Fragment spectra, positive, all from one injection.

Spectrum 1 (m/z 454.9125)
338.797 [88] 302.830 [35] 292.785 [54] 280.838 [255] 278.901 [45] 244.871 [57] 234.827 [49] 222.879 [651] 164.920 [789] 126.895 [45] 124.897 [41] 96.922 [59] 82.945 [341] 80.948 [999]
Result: Likely inorganic or metal-containing ion. Retention time: 0.6 min.

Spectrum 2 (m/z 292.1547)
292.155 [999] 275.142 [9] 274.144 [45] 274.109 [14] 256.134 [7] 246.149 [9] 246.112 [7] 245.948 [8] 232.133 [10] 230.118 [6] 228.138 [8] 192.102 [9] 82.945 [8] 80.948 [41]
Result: Ion formula C16H22NO4+; adduct and structure open. This scan alone may not settle the call. Retention time: 0.7 min.
Fragment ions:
  192.102 C11H14NO2+ loss of C5H8O2
  228.138 C15H18NO+ loss of CH2O2 + H2O
  230.118 C14H16NO2+ loss of C2H6O2
  232.133 C14H18NO2+ loss of C2H4O2
  246.112 C14H16NO3+ loss of C2H6O
  246.149 C15H20NO2+ loss of CH2O2
  256.134 C16H18NO2+ loss of 2 H2O
  274.144 C16H20NO3+ loss of H2O
  292.155 precursor

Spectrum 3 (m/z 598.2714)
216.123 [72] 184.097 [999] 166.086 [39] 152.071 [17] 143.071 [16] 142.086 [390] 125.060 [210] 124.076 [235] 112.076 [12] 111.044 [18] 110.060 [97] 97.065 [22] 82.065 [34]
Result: Tentative composition C25H44NO15+. Retention time: 2.8 min.
Fragment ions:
  110.060 C6H8NO+
  124.076 C7H10NO+
  125.060 C7H9O2+
  142.086 C7H12NO2+
  184.097 C9H14NO3+
  216.123 C10H18NO4+

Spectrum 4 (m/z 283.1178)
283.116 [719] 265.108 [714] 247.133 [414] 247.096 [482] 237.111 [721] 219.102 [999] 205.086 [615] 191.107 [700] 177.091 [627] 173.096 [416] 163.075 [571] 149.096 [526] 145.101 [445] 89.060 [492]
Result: [M+H]+ of C14H18O6; a weak lead is CC1CCC2C(=O)C(=O)OC3OC4(C)CCC1C32OO4 or something close to it. Retention time: 4.4 min.
Chance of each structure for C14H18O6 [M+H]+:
  0.21 CC1CCC2C(=O)C(=O)OC3OC4(C)CCC1C32OO4
  0.79 none of these
Fragment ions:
  89.060 C4H9O2+ loss of C10H10O4
  145.101 C11H13+ loss of C3H6O6
  149.096 C10H13O+ loss of C4H6O5
  163.075 C10H11O2+ loss of C4H8O4
  173.096 C12H13O+ loss of C2H6O5
  177.091 C11H13O2+ loss of C3H6O4
  191.107 C12H15O2+ loss of C2H4O4
  205.086 C12H13O3+ loss of C2H6O3
  219.102 C13H15O3+ loss of CH2O2 + H2O
  247.096 C14H15O4+ loss of 2 H2O
  265.108 C14H17O5+ loss of H2O
  283.116 precursor

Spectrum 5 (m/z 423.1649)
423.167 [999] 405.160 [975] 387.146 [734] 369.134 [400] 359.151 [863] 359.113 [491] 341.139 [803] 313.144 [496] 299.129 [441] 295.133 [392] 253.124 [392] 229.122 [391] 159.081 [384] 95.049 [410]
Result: Ion C21H27O9+, likely [M+H]+ of C21H26O9; structure open. Likely class: Prenol lipids. Retention time: 4.4 min.
Fragment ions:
  95.049 C6H7O+
  159.081 C11H11O+
  229.122 C15H17O2+ loss of C6H10O7
  295.133 C19H19O3+ loss of C2H8O6
  299.129 C18H19O4+ loss of C3H8O5
  313.144 C19H21O4+ loss of C2H6O5
  341.139 C20H21O5+ loss of CH6O4
  359.113 C19H19O7+ loss of C2H8O2
  369.134 C21H21O6+ loss of 3 H2O
  423.167 precursor

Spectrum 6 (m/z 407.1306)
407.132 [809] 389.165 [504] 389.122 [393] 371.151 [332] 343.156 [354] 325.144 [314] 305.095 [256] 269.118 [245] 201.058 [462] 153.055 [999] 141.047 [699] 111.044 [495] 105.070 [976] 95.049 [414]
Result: Tentative composition C18H24NaO9+. This ion alone may not settle the call. Retention time: 4.7 min.
Fragment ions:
  95.049 C6H7O+
  105.070 C8H9+
  111.044 C6H7O2+
  153.055 C8H9O3+
  269.118 C17H17O3+ loss of CH7NaO6
  389.122 C18H22NaO8+ loss of H2O
  407.132 precursor

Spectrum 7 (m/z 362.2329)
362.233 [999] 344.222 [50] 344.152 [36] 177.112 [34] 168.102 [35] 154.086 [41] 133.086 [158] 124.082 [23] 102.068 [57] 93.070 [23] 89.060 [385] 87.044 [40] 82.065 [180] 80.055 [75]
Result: Tentative composition C21H32NO4+. Retention time: 4.9 min.
Fragment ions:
  82.065 C5H8N+
  87.044 C4H7O2+
  93.070 C7H9+
  154.086 C8H12NO2+
  168.102 C9H14NO2+ loss of C12H18O2
  344.222 C21H30NO3+ loss of H2O
  362.233 precursor

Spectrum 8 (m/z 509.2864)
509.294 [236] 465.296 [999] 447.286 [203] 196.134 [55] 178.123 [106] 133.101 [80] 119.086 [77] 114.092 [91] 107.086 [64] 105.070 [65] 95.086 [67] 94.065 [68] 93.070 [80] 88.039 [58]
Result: Tentative composition C26H41N2O8+. Retention time: 5.2 min.
Fragment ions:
  88.039 C3H6NO2+
  93.070 C7H9+
  94.065 C6H8N+
  95.086 C7H11+
  105.070 C8H9+
  107.086 C8H11+
  114.092 C6H12NO+
  119.086 C9H11+
  133.101 C10H13+
  178.123 C11H16NO+
  196.134 C11H18NO2+
  447.286 C25H39N2O5+ loss of CH2O3
  465.296 C25H41N2O6+ loss of CO2

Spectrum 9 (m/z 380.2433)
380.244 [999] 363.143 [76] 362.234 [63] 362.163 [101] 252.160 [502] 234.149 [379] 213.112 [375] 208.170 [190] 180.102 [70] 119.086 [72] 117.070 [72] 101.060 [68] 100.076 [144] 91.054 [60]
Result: Ion C21H34NO5+, likely [M+H]+ of C21H33NO5; structure open. Retention time: 5.3 min.
Fragment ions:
  91.054 C7H7+
  100.076 C5H10NO+
  101.060 C5H9O2+
  117.070 C9H9+
  119.086 C9H11+
  180.102 C10H14NO2+
  208.170 C13H22NO+ loss of C8H12O4
  213.112 C11H17O4+ loss of C10H17NO
  234.149 C14H20NO2+ loss of C7H14O3
  252.160 C14H22NO3+ loss of C7H12O2
  380.244 precursor

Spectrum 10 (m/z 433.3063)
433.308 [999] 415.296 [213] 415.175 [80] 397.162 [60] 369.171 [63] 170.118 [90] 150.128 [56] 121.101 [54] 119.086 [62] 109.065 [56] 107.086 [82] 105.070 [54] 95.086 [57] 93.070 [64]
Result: Tentative composition C25H41N2O4+. This scan alone may not settle the call. Retention time: 5.8 min.
Fragment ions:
  93.070 C7H9+
  95.086 C7H11+
  105.070 C8H9+
  107.086 C8H11+
  109.065 C7H9O+
  119.086 C9H11+
  121.101 C9H13+
  150.128 C10H16N+
  170.118 C9H16NO2+
  415.296 C25H39N2O3+ loss of H2O
  433.308 precursor

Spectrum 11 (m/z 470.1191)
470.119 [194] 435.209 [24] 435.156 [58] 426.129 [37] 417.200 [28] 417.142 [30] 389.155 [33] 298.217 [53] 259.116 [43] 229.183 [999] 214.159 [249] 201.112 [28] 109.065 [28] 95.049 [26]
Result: Formula candidates: C25H25ClNO4S+ (score 0.11, explains 66%). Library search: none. Retention time: 6.1 min.

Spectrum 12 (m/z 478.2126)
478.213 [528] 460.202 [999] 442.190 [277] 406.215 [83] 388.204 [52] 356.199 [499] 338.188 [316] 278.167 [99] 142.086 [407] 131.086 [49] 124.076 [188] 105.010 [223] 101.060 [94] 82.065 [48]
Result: Precursor loses H2O to 460.202. By mass alone: 142.086 C7H12NO2+, 124.076 C7H10NO+, 101.060 C5H9O2+. Formula candidates: C23H38Cl2NO5+ (score 0.11, explains 100%). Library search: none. Retention time: 6.3 min.

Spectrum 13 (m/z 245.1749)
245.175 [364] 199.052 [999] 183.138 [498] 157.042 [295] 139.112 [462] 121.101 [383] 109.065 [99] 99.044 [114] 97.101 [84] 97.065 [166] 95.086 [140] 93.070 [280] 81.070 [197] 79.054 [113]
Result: Ion formula C13H25O4+; adduct and structure open. Retention time: 6.3 min.
Fragment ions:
  79.054 C6H7+ loss of C7H18O4
  81.070 C6H9+ loss of C7H16O4
  93.070 C7H9+ loss of C6H16O4
  95.086 C7H11+ loss of C6H14O4
  97.065 C6H9O+ loss of C7H16O3
  97.101 C7H13+ loss of C6H12O4
  99.044 C5H7O2+ loss of C8H18O2
  109.065 C7H9O+ loss of C6H16O3
  121.101 C9H13+ loss of C4H12O4
  139.112 C9H15O+ loss of C4H10O3
  183.138 C11H19O2+ loss of C2H6O2
  245.175 precursor

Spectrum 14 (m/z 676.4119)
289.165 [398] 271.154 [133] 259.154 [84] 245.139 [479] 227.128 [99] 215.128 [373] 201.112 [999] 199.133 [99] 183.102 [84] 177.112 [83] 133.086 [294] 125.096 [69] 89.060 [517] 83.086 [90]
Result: Ion C30H62NO15+, likely [M+NH4]+ of C30H58O15; structure open. Retention time: 6.3 min.
Chance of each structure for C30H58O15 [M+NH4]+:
  0.07 O=C(O)CCCCCCC(=O)OCCOCCOCCOCCOCCOCCOCCOCCOCCOCCOCCO (in silico)
  0.04 O=C(CCCCCCC(=O)OCCOCCOCCOCCOCCOCCO)OCCOCCOCCOCCOCCO (in silico)
  0.89 none of these
Fragment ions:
  83.086 C6H11+
  89.060 C4H9O2+
  125.096 C8H13O+
  133.086 C6H13O3+
  177.112 C8H17O4+
  183.102 C10H15O3+
  199.133 C11H19O3+
  201.112 C10H17O4+
  215.128 C11H19O4+
  227.128 C12H19O4+
  245.139 C12H21O5+
  259.154 C13H23O5+
  271.154 C14H23O5+
  289.165 C14H25O6+

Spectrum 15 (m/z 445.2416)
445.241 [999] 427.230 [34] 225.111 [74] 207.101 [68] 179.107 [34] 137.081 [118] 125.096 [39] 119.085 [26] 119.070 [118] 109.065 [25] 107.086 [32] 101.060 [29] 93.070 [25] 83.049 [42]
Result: Tentative composition C22H37O9+. Retention time: 7.0 min.
Fragment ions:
  83.049 C5H7O+
  93.070 C7H9+
  101.060 C5H9O2+
  107.086 C8H11+
  109.065 C7H9O+
  119.070 C5H11O3+
  119.085 C9H11+
  125.096 C8H13O+
  137.081 C5H13O4+
  179.107 C11H15O2+
  207.101 C12H15O3+
  225.111 C12H17O4+
  445.241 precursor

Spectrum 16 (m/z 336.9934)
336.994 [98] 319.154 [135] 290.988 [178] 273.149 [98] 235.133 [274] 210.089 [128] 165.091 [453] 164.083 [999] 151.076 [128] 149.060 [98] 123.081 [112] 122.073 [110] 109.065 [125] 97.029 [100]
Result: Precursor loses CH2O2 to 290.988. By mass alone: 123.081 C8H11O+, 109.065 C7H9O+, 97.029 C5H5O2+. No confident formula. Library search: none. Retention time: 7.1 min.

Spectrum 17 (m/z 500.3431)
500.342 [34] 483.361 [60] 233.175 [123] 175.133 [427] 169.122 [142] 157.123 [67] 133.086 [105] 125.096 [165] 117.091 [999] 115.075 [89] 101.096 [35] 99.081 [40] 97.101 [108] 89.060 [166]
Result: Ion C23H50NO10+, likely [M+NH4]+ of C23H46O10; structure open. This scan alone may not settle the call. Retention time: 7.6 min.
Chance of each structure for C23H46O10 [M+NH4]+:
  0.14 COC(=O)CCCCCCCOCCOCCOCCOCCOCCOCCOCCO (in silico)
  0.86 none of these
Fragment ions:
  89.060 C4H9O2+
  97.101 C7H13+
  115.075 C6H11O2+
  117.091 C6H13O2+
  125.096 C8H13O+
  133.086 C6H13O3+
  157.123 C9H17O2+
  169.122 C10H17O2+
  175.133 C9H19O3+
  233.175 C12H25O4+
  500.342 precursor

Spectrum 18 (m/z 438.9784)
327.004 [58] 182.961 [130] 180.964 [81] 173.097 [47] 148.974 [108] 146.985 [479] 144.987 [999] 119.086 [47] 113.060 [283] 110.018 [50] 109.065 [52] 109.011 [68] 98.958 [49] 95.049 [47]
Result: By mass alone: 113.060 C6H9O2+, 109.065 C7H9O+. No confident formula. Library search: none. Retention time: 7.9 min.

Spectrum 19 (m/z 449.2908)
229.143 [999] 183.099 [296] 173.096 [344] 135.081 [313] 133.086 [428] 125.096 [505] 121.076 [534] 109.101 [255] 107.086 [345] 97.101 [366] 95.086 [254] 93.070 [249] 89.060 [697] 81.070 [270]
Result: By mass alone: 135.081 C9H11O+, 133.086 C6H13O3+, 125.096 C8H13O+, 109.101 C8H13+, 107.086 C8H11+, 97.101 C7H13+, 95.086 C7H11+, 93.070 C7H9+, 89.060 C4H9O2+, 81.070 C6H9+. Possible markers: 133.086 (polyethylene glycol unit), 89.060 (polyethylene glycol unit). No confident formula. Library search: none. Retention time: 8.3 min.

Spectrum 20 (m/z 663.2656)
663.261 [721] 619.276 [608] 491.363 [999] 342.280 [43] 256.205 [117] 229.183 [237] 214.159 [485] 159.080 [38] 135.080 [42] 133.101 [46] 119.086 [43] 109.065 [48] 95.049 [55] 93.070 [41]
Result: Precursor loses CO2 to 619.276. By mass alone: 95.049 C6H7O+. No confident formula. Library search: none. Retention time: 8.4 min.

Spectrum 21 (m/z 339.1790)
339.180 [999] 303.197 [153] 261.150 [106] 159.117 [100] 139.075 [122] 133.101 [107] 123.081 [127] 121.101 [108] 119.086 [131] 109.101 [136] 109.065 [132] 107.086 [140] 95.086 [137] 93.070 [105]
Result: Tentative composition C18H27O6+. Retention time: 8.5 min.
Fragment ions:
  93.070 C7H9+
  95.086 C7H11+
  107.086 C8H11+
  109.065 C7H9O+
  109.101 C8H13+
  119.086 C9H11+
  121.101 C9H13+
  123.081 C8H11O+
  133.101 C10H13+
  139.075 C8H11O2+
  159.117 C12H15+ loss of C6H12O6
  261.150 C16H21O3+ loss of C2H6O3
  339.180 precursor

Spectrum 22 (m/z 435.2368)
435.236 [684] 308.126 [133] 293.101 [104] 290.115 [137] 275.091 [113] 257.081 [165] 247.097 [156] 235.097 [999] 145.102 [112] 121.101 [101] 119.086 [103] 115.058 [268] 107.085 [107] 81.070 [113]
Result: By mass alone: 145.102 C11H13+, 121.101 C9H13+, 119.086 C9H11+, 107.085 C8H11+, 81.070 C6H9+. No confident formula. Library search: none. Retention time: 8.8 min.

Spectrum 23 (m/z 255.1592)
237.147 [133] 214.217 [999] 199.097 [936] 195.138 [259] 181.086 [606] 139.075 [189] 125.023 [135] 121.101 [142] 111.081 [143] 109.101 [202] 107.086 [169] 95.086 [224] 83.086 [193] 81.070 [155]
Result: Ion C14H23O4+, likely [M+H]+ of C14H22O4; structure open. Retention time: 9.0 min.
Fragment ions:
  81.070 C6H9+ loss of C8H14O4
  83.086 C6H11+ loss of C8H12O4
  95.086 C7H11+ loss of C7H12O4
  107.086 C8H11+ loss of C6H12O4
  109.101 C8H13+ loss of C6H10O4
  111.081 C7H11O+ loss of C7H12O3
  121.101 C9H13+ loss of C5H10O4
  125.023 C6H5O3+ loss of C8H18O
  139.075 C8H11O2+ loss of C6H12O2
  181.086 C10H13O3+ loss of C4H10O
  195.138 C12H19O2+ loss of C2H4O2
  199.097 C10H15O4+ loss of C4H8

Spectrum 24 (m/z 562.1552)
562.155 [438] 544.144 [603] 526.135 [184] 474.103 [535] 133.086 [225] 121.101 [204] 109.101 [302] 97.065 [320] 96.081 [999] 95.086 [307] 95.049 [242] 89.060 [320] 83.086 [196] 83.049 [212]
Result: Precursor loses H2O to 544.144, 2 H2O to 526.135. Formula candidates: C26H28NO13+ (score 0.89, explains 96%). If C26H28NO13+: fragment formulas: 544.144 C26H26NO12+, 526.135 C26H24NO11+, 474.103 C22H20NO11+, 133.086 C6H13O3+, 121.101 C9H13+, 109.101 C8H13+, 97.065 C6H9O+, 96.081 C6H10N+, 95.086 C7H11+, 95.049 C6H7O+, 89.060 C4H9O2+, 83.086 C6H11+, 83.049 C5H7O+. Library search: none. Retention time: 9.5 min.

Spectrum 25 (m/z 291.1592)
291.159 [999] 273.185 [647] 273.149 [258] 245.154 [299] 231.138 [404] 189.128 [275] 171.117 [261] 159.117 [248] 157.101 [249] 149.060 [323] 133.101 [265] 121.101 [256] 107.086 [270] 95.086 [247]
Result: Ion formula C17H23O4+; adduct and structure open. Retention time: 9.5 min.
Fragment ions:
  95.086 C7H11+ loss of C10H12O4
  107.086 C8H11+ loss of C9H12O4
  121.101 C9H13+ loss of C8H10O4
  133.101 C10H13+ loss of C7H10O4
  149.060 C9H9O2+ loss of C8H14O2
  157.101 C12H13+ loss of C5H10O4
  159.117 C12H15+ loss of C5H8O4
  171.117 C13H15+ loss of C4H8O4
  189.128 C13H17O+ loss of C4H6O3
  231.138 C15H19O2+ loss of C2H4O2
  245.154 C16H21O2+ loss of CH2O2
  273.149 C17H21O3+ loss of H2O
  291.159 precursor

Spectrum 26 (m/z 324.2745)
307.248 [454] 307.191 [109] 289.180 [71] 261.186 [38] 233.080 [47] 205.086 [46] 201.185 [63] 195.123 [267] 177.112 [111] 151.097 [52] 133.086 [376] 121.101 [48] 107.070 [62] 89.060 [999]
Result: Tentatively CCCCCCCCOCCOCCOCCOCCO (C16H34O5, [M+NH4]+). Likely class: Organooxygen compounds. Retention time: 9.6 min.
Chance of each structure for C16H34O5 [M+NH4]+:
  0.69 CCCCCCCCOCCOCCOCCOCCO
  0.31 none of these
Fragment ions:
  89.060 C4H9O2+
  107.070 C4H11O3+
  121.101 C9H13+
  133.086 C6H13O3+ loss of C10H25NO2
  151.097 C6H15O4+ loss of C10H23NO
  177.112 C8H17O4+ loss of C8H21NO
  195.123 C8H19O5+ loss of C8H19N
  307.248 C16H35O5+ loss of NH3

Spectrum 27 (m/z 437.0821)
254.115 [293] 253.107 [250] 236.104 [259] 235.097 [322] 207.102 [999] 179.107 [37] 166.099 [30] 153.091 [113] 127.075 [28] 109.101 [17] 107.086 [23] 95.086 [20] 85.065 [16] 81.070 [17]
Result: By mass alone: 153.091 C9H13O2+. Formula candidates: C14H23NaO12P+ (score 0.19, explains 100%); C21H22ClO6S+ (score 0.11, explains 100%). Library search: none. Retention time: 9.9 min.

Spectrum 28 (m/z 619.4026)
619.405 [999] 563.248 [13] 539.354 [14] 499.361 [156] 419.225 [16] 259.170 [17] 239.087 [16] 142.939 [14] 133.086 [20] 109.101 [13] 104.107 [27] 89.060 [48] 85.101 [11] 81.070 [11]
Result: [M+Na]+ of C30H60O11; a weak lead is CCCCCCCCCCCC(=O)OCCOCCOCCOCCOCCOCCOCCOCCOCCO or something close to it. This ion alone may not settle the call. Retention time: 10.6 min.
Fragment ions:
  81.070 C6H9+
  85.101 C6H13+
  89.060 C4H9O2+
  109.101 C8H13+
  133.086 C6H13O3+
  259.170 C17H23O2+
  419.225 C18H36NaO9+
  499.361 C26H52NaO7+ loss of C4H8O4
  619.405 precursor

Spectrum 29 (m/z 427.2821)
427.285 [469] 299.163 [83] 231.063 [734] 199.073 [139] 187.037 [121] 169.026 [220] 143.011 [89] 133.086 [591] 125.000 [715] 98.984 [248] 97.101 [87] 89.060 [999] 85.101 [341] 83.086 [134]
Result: [M+H]+ of C20H43O7P; probably 2-[2-(2-tetradecoxyethoxy)ethoxy]ethyl dihydrogen phosphate, CCCCCCCCCCCCCCOCCOCCOCCOP(=O)(O)O or a near isomer. Likely class: Organic phosphoric acids and derivatives. Retention time: 10.8 min.
Chance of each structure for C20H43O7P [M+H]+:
  0.72 2-[2-(2-tetradecoxyethoxy)ethoxy]ethyl dihydrogen phosphate, CCCCCCCCCCCCCCOCCOCCOCCOP(=O)(O)O
  0.28 none of these
Fragment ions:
  83.086 C6H11+
  85.101 C6H13+
  89.060 C4H9O2+
  97.101 C7H13+
  98.984 H4O4P+
  125.000 C2H6O4P+
  133.086 C6H13O3+
  143.011 C2H8O5P+
  169.026 C4H10O5P+
  187.037 C4H12O6P+
  199.073 C6H16O5P+
  231.063 C6H16O7P+ loss of C14H28
  299.163 C12H28O6P+ loss of C8H16O
  427.285 precursor

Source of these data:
Source given for the study: environmental samples
MS platform: Q Exactive
Study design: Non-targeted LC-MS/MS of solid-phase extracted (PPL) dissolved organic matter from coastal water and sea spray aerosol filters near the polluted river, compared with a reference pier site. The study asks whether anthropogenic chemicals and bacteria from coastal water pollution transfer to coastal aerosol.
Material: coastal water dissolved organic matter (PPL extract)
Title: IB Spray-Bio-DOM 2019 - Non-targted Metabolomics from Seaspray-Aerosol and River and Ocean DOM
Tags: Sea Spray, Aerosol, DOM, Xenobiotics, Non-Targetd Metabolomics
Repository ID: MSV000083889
